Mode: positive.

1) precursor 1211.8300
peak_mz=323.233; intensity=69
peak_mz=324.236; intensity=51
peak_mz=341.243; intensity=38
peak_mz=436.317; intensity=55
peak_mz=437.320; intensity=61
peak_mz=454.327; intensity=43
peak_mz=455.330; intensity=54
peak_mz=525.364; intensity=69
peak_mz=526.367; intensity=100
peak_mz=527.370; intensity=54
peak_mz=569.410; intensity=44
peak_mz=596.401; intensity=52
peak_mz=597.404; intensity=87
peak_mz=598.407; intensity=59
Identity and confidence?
Not annotated. RT = 2532 s

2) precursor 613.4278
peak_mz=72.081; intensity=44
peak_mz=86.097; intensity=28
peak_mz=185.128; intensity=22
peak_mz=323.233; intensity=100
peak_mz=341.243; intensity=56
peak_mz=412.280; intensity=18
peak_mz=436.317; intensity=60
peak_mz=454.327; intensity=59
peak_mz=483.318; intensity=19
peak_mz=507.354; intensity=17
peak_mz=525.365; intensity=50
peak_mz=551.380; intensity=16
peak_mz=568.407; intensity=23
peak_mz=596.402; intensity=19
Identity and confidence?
Fragment formulas: 525.365 C27H49N4O6+, 86.097 C5H12N+, 72.081 C4H10N+. Ion C30H57N6O7+, likely [M+NH4]+ of C30H53N5O7; structure open. Likely class: Peptidomimetics. Estimated probability 1.00. RT = 2533 s.
Possible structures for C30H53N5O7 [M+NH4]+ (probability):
  emericellamide D, CCCCCCC(C)C1CC(=O)NCC(=O)NC(C(C)C)C(=O)NC(CC(C)C)C(=O)NC(C)C(=O)NC(C)C(=O)O1 14%
  CCCCCCCCC1CC(=O)NCC(=O)NC(C(C)C)C(=O)NC(CC(C)C)C(=O)NC(C)C(=O)NC(C)C(=O)O1 (in silico) 10%
  emericellamide C, CCCCCCCC1OC(=O)C(C)NC(=O)C(C)NC(=O)C(CC(C)C)NC(=O)C(C(C)C)NC(=O)CNC(=O)C1C 5%
  not listed 71%

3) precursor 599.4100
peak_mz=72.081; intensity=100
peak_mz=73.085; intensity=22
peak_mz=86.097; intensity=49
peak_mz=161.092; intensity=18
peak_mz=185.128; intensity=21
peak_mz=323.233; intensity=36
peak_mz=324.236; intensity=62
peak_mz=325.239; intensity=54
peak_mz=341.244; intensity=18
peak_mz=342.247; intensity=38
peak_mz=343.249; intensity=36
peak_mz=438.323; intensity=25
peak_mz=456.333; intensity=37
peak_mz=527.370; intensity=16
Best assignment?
Low-mass fragments fit 161.092 C6H13N2O3+, 86.097 C5H12N+, 72.081 C4H10N+. Often a marker: 86.097 (leucine or isoleucine immonium); isomers are possible. RT = 2535 s

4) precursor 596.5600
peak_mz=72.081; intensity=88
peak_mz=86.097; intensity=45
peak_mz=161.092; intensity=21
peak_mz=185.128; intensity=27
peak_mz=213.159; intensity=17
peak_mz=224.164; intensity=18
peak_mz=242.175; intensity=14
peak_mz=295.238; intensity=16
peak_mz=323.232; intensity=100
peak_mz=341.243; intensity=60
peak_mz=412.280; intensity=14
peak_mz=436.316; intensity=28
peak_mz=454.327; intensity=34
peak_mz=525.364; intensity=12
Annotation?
Low-mass fragments fit 161.092 C6H13N2O3+, 86.097 C5H12N+, 72.081 C4H10N+. Often a marker: 86.097 (leucine or isoleucine immonium); isomers are possible. RT = 2536 s

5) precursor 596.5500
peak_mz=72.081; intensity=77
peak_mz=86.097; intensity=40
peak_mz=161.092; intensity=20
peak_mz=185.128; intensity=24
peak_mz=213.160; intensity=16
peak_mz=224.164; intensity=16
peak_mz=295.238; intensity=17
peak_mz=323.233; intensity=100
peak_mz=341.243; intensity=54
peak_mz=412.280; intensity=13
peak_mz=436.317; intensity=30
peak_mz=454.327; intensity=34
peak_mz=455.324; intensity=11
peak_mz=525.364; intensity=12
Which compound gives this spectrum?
Low-mass fragments fit 161.092 C6H13N2O3+, 86.097 C5H12N+, 72.081 C4H10N+. Often a marker: 86.097 (leucine or isoleucine immonium); isomers are possible. RT = 2547 s

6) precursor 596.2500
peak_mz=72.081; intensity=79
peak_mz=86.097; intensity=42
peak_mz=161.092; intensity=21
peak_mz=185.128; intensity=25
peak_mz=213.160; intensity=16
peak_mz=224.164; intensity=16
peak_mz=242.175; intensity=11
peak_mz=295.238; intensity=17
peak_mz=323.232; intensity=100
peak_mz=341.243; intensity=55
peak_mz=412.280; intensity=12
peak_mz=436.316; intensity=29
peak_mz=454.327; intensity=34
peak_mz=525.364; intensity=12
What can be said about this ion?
Low-mass fragments fit 161.092 C6H13N2O3+, 86.097 C5H12N+, 72.081 C4H10N+. Often a marker: 86.097 (leucine or isoleucine immonium); isomers are possible. RT = 2548 s

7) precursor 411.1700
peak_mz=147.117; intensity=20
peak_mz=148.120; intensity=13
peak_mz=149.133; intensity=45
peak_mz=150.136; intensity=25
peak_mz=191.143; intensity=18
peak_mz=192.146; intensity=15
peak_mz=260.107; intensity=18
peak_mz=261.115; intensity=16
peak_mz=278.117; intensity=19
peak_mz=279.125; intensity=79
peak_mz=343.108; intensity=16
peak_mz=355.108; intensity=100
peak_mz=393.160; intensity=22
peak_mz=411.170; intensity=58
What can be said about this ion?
Assigned ions: 393.160 C26H21N2O2+, 355.108 C22H15N2O3+. Ion C26H23N2O3+, likely [M+H]+ of C26H22N2O3; structure open. Estimated probability 0.85. RT = 2562 s

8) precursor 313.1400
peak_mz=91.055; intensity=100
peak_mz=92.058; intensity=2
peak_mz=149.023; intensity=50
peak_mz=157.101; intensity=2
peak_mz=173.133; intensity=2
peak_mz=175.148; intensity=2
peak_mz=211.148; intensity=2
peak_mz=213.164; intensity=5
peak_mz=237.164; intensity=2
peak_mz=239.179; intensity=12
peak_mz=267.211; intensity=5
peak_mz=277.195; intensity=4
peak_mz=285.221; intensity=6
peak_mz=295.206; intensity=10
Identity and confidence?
Ranked ion formulas (unconfirmed): C14H21N2O6+, score 0.21. Low-mass fragments fit 91.055 C7H7+. Often a marker: 91.055 (benzyl or tropylium); isomers are possible. RT = 2568 s

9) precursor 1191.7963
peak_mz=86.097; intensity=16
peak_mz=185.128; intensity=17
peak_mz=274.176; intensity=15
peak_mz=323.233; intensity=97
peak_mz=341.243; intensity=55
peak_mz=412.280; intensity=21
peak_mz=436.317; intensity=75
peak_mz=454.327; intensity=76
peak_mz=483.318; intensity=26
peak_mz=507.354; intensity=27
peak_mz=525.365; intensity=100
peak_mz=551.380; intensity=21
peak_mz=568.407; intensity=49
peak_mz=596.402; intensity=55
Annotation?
Peaks explained: 185.128 C9H17N2O2+, 86.097 C5H12N+. The ion is C60H107N10O14+. Likely class: Peptidomimetics. Estimated probability 0.98. RT = 2572 s

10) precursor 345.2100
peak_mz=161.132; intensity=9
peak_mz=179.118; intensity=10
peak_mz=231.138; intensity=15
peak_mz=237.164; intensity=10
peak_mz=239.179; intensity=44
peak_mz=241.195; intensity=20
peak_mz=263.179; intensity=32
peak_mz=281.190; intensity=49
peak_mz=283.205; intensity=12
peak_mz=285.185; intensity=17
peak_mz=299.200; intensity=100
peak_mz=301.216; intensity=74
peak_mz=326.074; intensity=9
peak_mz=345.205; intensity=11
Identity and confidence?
Low-mass fragments fit 161.132 C12H17+. RT = 2582 s

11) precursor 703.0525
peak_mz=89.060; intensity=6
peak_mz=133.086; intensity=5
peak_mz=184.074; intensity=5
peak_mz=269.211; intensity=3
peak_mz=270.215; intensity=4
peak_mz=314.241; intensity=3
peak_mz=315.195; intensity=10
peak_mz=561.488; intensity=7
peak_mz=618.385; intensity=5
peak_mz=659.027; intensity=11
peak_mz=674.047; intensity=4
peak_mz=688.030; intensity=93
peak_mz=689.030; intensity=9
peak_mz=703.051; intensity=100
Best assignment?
Low-mass fragments fit 133.086 C6H13O3+, 89.060 C4H9O2+. RT = 2583 s

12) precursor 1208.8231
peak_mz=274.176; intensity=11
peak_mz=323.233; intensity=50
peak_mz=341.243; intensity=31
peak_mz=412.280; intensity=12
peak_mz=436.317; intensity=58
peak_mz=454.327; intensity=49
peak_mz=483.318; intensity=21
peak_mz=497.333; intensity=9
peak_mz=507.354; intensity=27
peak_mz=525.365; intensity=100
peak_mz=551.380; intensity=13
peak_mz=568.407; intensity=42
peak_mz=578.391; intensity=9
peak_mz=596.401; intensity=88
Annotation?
Ion C60H110N11O14+, likely [2M+NH4]+ of C30H53N5O7; structure open. Likely class: Peptidomimetics. Another ion of the same compound would help confirm this. Estimated probability 0.93. RT = 2588 s

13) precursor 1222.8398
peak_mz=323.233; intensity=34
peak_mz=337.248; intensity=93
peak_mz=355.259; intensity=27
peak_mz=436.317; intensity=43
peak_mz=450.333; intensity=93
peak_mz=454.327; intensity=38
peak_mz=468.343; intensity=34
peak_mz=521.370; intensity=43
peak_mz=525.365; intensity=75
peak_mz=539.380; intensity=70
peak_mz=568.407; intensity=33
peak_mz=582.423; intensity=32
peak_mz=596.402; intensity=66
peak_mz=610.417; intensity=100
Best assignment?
No annotation. RT = 2598 s

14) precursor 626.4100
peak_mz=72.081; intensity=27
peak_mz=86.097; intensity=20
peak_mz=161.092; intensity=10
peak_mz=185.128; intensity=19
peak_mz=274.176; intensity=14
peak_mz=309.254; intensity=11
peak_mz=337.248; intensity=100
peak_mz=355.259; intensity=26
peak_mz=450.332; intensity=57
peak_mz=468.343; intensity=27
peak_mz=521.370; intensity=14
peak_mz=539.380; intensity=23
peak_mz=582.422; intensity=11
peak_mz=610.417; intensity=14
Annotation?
Precursor loses CO2 to 582.422. Low-mass fragments fit 161.092 C6H13N2O3+, 86.097 C5H12N+, 72.081 C4H10N+. Often a marker: 86.097 (leucine or isoleucine immonium); isomers are possible. RT = 2605 s

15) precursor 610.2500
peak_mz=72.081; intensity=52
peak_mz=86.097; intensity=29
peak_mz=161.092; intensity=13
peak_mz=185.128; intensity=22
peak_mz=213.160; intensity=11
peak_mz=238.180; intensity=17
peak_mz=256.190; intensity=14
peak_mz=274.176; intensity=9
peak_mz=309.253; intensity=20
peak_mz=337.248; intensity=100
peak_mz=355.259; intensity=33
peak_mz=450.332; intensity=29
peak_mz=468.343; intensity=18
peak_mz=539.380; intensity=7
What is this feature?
Low-mass fragments fit 161.092 C6H13N2O3+, 86.097 C5H12N+, 72.081 C4H10N+. Often a marker: 86.097 (leucine or isoleucine immonium); isomers are possible. RT = 2606 s

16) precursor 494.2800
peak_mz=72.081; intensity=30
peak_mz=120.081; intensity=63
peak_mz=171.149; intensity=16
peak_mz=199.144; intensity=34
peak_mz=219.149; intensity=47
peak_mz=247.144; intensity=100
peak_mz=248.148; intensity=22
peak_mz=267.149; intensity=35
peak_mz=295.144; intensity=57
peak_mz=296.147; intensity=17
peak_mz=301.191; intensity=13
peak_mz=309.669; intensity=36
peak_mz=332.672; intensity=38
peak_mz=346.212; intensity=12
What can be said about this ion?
Low-mass fragments fit 120.081 C8H10N+, 72.081 C4H10N+. Often a marker: 120.081 (phenylalanine immonium); isomers are possible. RT = 2606 s

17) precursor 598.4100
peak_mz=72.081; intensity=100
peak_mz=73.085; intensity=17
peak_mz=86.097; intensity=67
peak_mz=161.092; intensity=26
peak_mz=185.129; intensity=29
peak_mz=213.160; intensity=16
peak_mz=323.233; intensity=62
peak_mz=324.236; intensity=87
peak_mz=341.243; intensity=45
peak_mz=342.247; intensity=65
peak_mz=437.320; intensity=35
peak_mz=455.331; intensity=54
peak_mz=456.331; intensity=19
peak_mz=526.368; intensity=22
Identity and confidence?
Low-mass fragments fit 161.092 C6H13N2O3+, 86.097 C5H12N+, 72.081 C4H10N+. Often a marker: 86.097 (leucine or isoleucine immonium); isomers are possible. RT = 2607 s

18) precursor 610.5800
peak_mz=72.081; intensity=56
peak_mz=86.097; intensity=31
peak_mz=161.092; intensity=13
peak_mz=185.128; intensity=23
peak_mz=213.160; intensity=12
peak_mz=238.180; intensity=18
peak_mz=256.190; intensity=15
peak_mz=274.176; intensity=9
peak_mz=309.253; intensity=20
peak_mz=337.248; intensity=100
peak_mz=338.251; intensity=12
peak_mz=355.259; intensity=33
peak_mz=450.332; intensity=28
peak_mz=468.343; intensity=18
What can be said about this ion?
Low-mass fragments fit 161.092 C6H13N2O3+, 86.097 C5H12N+, 72.081 C4H10N+. Often a marker: 86.097 (leucine or isoleucine immonium); isomers are possible. RT = 2608 s

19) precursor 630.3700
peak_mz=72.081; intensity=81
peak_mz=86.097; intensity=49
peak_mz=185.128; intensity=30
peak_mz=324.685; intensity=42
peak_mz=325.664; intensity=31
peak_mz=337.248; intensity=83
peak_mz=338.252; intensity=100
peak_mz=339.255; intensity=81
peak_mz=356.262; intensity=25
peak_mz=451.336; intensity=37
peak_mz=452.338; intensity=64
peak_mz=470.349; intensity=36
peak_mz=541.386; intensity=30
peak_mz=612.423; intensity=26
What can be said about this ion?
Low-mass fragments fit 86.097 C5H12N+, 72.081 C4H10N+. Often a marker: 86.097 (leucine or isoleucine immonium); isomers are possible. RT = 2612 s

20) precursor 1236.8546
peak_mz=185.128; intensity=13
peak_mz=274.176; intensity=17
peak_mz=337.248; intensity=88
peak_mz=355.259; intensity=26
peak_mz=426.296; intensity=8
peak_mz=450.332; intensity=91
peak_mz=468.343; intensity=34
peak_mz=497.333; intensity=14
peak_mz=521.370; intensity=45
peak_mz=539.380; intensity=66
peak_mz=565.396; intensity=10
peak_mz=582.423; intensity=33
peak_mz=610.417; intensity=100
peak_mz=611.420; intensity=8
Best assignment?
Ion C62H114N11O14+, likely [2M+NH4]+ of C31H55N5O7; structure open. Another ion of the same compound would help confirm this. Estimated probability 0.93. RT = 2616 s

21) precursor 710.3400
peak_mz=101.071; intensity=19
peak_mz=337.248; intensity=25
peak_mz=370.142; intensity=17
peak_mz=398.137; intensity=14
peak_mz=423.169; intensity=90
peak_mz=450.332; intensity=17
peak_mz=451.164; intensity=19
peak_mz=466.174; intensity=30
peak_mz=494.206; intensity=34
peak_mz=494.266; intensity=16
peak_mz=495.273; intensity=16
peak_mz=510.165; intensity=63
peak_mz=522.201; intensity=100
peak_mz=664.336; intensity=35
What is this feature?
Precursor loses CH2O2 to 664.336. Low-mass fragments fit 101.071 C4H9N2O+. RT = 2621 s

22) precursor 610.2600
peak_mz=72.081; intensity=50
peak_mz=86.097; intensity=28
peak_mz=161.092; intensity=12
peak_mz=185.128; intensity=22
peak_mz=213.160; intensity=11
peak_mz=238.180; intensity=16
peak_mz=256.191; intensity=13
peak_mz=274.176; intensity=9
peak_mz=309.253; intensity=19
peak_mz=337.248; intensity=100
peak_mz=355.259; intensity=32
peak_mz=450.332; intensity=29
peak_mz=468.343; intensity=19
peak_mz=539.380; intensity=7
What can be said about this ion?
Low-mass fragments fit 161.092 C6H13N2O3+, 86.097 C5H12N+, 72.081 C4H10N+. Often a marker: 86.097 (leucine or isoleucine immonium); isomers are possible. RT = 2623 s

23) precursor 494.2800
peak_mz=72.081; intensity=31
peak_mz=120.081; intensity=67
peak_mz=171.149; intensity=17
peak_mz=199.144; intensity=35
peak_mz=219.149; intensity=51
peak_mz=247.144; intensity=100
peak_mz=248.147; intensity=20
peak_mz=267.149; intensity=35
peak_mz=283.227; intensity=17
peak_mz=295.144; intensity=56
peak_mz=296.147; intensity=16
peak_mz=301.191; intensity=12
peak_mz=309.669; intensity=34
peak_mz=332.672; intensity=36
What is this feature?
Low-mass fragments fit 120.081 C8H10N+, 72.081 C4H10N+. Often a marker: 120.081 (phenylalanine immonium); isomers are possible. RT = 2629 s

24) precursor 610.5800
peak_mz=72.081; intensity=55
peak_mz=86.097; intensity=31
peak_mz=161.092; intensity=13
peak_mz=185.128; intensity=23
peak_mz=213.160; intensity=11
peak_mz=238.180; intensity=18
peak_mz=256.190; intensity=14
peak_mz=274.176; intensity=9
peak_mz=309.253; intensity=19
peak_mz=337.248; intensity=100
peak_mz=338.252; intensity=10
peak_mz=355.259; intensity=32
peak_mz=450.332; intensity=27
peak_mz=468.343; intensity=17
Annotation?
Low-mass fragments fit 161.092 C6H13N2O3+, 86.097 C5H12N+, 72.081 C4H10N+. Often a marker: 86.097 (leucine or isoleucine immonium); isomers are possible. RT = 2630 s

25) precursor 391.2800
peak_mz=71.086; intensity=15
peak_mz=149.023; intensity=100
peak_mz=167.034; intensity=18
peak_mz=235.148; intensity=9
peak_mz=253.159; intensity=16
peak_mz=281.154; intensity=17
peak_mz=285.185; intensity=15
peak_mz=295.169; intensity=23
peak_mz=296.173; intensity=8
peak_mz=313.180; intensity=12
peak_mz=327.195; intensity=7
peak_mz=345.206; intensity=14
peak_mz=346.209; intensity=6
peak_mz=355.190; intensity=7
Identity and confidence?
Low-mass fragments fit 71.086 C5H11+. RT = 2631 s

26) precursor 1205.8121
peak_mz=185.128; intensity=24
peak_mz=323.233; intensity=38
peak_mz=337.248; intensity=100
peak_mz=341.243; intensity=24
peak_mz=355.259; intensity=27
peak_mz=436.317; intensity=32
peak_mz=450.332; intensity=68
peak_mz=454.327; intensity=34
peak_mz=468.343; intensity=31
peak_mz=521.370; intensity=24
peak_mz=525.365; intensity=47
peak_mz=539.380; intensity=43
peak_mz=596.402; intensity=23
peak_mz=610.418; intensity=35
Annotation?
No annotation. RT = 2632 s

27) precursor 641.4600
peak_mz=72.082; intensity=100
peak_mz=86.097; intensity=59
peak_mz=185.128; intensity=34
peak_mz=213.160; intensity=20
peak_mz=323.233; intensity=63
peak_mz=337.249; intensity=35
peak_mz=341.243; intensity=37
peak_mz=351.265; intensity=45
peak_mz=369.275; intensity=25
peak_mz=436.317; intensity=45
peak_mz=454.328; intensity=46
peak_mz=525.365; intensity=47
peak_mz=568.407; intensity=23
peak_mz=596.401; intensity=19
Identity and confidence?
Main product ions: 525.365 C27H49N4O6+, 351.265 C20H35N2O3+, 337.249 C19H33N2O3+, 323.233 C18H31N2O3+, 86.097 C5H12N+, 72.082 C4H10N+. Tentatively Chrysogeamide B, CCCCCCC(C)C1CC(=O)NCC(=O)NC(C(C)C)C(=O)NC(CC(C)C)C(=O)NC(C)C(=O)NC(C(C)C)C(=O)O1 or a related isomer (C32H57N5O7, [M+NH4]+). Likely class: Peptidomimetics. Estimated probability 0.52. RT = 2638 s

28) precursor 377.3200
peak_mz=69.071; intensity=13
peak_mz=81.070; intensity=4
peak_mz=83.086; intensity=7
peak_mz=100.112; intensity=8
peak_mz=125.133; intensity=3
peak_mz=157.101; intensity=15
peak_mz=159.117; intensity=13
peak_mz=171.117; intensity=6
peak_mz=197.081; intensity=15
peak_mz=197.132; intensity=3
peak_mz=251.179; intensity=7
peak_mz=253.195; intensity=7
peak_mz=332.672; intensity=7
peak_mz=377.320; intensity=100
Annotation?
Low-mass fragments fit 171.117 C13H15+, 159.117 C12H15+, 157.101 C12H13+, 125.133 C9H17+, 100.112 C6H14N+, 83.086 C6H11+, 81.070 C6H9+, 69.071 C5H9+. RT = 2640 s

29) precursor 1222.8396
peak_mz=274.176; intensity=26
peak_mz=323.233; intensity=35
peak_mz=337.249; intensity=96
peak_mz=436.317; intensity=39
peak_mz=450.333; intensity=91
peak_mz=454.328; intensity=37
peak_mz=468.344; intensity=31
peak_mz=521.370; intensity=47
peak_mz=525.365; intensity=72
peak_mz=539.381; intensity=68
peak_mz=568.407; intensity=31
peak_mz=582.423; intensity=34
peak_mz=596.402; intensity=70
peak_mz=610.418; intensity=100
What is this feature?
No confident match or formula. RT = 2655 s

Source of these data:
Source: Aspergillus nidulans
Mass spectrometer: Q Exactive
Preparation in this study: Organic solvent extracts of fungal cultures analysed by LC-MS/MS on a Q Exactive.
Sample: strain: FGSC A4; extract: organic solvent extract; genotype: wild type
Data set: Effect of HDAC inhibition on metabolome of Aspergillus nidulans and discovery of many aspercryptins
Keywords: HDAC inhibition, natural products, Secondary Metabolites, aspercryptin, fellutamide
MassIVE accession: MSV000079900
